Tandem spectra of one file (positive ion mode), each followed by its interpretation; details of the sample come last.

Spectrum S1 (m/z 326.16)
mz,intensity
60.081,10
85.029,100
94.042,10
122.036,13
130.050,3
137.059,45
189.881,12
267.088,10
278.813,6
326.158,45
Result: Small ions: 85.029 C4H5O2+, 60.081 C3H10N+. Elutes at 492 s.

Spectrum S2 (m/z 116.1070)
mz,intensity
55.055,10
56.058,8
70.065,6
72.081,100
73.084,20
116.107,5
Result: Small ions: 72.081 C4H10N+, 70.065 C4H8N+, 55.055 C4H7+. Elutes at 325 s.

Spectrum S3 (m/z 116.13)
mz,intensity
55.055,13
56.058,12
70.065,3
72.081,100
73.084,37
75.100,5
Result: Small ions: 72.081 C4H10N+. Elutes at 373 s.

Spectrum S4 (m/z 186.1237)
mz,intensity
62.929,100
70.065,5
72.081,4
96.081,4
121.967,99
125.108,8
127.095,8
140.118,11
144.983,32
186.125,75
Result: Small ions: 140.118 C7H14N3+, 125.108 C7H13N2+. Elutes at 330 s.

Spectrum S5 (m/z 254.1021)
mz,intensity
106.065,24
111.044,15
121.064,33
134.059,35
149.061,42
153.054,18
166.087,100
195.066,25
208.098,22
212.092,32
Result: Small ions: 166.087 C9H12NO2+, 121.064 C8H9O+, 106.065 C7H8N+. Elutes at 436 s.

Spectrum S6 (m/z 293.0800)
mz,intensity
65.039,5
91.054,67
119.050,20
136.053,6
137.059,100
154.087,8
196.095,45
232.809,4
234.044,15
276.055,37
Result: Small ions: 154.087 C8H12NO2+, 91.054 C7H7+. Elutes at 397 s.

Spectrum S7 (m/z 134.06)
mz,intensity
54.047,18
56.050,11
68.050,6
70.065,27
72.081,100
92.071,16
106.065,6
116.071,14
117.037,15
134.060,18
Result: Small ions: 72.081 C4H10N+, 70.065 C4H8N+, 56.050 C3H6N+. Elutes at 495 s.

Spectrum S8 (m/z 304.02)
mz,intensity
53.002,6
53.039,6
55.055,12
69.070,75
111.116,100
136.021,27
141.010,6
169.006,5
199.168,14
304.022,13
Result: Small ions: 69.070 C5H9+, 55.055 C4H7+, 53.039 C4H5+. Elutes at 289 s.

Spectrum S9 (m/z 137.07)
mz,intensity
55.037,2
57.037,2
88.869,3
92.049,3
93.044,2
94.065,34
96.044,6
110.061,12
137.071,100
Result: Small ions: 96.044 C5H6NO+, 94.065 C6H8N+, 93.044 C5H5N2+. Elutes at 353 s.

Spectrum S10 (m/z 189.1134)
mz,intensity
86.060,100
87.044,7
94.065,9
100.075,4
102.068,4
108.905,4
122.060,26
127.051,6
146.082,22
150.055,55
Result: Small ions: 122.060 C7H8NO+, 94.065 C6H8N+, 87.044 C4H7O2+. Elutes at 484 s.

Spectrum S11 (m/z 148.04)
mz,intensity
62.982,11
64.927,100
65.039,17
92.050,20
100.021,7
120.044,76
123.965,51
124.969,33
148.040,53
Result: Small ions: 120.044 C7H6NO+, 92.050 C6H6N+, 65.039 C5H5+. Elutes at 503 s.

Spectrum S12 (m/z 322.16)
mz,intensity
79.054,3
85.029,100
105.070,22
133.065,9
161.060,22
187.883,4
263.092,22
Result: Small ions: 105.070 C8H9+, 85.029 C4H5O2+. Elutes at 292 s.

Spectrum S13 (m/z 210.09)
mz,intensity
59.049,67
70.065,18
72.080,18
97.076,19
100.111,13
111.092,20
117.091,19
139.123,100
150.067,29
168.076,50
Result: Small ions: 117.091 C6H13O2+, 72.080 C4H10N+, 59.049 C3H7O+. Elutes at 422 s.

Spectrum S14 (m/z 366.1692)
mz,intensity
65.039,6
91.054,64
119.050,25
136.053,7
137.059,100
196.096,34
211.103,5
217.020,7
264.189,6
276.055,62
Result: Small ions: 91.054 C7H7+, 65.039 C5H5+. Elutes at 392 s.

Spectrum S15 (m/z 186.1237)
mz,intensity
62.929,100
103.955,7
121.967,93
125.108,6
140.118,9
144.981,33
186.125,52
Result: Small ions: 140.118 C7H14N3+, 125.108 C7H13N2+. Elutes at 488 s.

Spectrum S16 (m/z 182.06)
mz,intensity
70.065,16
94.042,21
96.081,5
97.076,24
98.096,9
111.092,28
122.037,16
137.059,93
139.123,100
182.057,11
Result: Unknown. Elutes at 503 s.

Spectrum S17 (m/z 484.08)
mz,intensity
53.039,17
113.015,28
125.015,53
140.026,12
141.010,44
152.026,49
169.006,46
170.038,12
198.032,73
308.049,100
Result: Small ions: 53.039 C4H5+. Elutes at 407 s.

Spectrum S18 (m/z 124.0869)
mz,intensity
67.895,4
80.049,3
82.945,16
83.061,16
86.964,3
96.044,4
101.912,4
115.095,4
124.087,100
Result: Small ions: 83.061 C4H7N2+, 80.049 C5H6N+. Elutes at 317 s.

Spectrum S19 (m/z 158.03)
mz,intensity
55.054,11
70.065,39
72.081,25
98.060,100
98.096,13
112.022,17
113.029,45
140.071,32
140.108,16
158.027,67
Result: Not annotated. Elutes at 307 s.

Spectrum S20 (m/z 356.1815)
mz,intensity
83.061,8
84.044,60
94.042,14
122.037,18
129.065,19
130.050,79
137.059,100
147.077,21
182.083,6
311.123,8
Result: Small ions: 147.077 C5H11N2O3+, 130.050 C5H8NO3+, 84.044 C4H6NO+. Elutes at 500 s.

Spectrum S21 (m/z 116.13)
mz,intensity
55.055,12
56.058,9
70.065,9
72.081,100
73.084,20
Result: Small ions: 72.081 C4H10N+. Elutes at 472 s.

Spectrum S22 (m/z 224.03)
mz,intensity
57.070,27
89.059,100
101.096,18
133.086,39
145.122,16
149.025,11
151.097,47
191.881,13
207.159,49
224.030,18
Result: Small ions: 89.059 C4H9O2+, 57.070 C4H9+. Elutes at 282 s.

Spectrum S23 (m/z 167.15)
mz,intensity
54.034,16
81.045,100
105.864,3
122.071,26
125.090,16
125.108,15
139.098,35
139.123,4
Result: No confident match or formula. Elutes at 410 s.

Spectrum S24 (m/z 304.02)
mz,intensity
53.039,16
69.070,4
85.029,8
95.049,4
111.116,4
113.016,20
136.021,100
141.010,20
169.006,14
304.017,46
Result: Small ions: 85.029 C4H5O2+, 53.039 C4H5+. Elutes at 435 s.

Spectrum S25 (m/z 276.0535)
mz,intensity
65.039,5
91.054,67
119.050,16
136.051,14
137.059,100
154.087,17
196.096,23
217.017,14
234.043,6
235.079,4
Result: Small ions: 154.087 C8H12NO2+, 91.054 C7H7+. Elutes at 394 s.

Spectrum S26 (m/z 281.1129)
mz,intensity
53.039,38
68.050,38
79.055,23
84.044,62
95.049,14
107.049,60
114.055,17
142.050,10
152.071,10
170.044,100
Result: Small ions: 107.049 C7H7O+, 84.044 C4H6NO+, 68.050 C4H6N+. Elutes at 261 s.

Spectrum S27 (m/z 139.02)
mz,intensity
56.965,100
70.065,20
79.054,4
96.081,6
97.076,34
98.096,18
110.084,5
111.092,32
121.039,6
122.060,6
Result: Unknown. Elutes at 269 s.

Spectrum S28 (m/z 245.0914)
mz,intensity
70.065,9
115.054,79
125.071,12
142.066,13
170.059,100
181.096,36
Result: Small ions: 125.071 C6H9N2O+, 115.054 C9H7+, 70.065 C4H8N+. Elutes at 289 s.

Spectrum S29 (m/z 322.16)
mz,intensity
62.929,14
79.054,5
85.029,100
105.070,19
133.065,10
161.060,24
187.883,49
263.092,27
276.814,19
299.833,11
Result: Small ions: 105.070 C8H9+, 85.029 C4H5O2+, 79.054 C6H7+. Elutes at 440 s.

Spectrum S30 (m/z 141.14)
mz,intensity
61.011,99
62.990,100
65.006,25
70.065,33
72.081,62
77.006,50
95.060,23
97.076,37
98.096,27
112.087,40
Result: Small ions: 97.076 C5H9N2+, 72.081 C4H10N+, 70.065 C4H8N+. Elutes at 453 s.

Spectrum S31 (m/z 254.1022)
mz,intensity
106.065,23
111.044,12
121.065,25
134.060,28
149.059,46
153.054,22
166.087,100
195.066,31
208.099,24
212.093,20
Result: Small ions: 166.087 C9H12NO2+, 121.065 C8H9O+, 106.065 C7H8N+. Elutes at 296 s.

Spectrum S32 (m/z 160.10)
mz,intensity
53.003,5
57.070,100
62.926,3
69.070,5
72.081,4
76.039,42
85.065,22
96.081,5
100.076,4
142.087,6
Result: No confident match or formula. Elutes at 265 s.

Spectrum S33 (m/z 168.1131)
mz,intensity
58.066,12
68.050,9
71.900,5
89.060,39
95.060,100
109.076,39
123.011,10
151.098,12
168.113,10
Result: Small ions: 109.076 C6H9N2+, 95.060 C5H7N2+, 89.060 C4H9O2+. Elutes at 318 s.

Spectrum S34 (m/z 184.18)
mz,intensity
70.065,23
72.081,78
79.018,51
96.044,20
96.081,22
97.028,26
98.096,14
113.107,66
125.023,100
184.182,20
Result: Small ions: 96.081 C6H10N+, 72.081 C4H10N+, 70.065 C4H8N+. Elutes at 483 s.

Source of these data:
Organism or sample type: Homo sapiens
Mass spectrometer: Q Exactive
This injection: clinical group: resistant hypertension patients; material: urine; extract: chloroform/methanol/water (1:3:1); smoking: NonSmoker; method: pHILIC, Q Exactive, positive mode MS/MS
Project: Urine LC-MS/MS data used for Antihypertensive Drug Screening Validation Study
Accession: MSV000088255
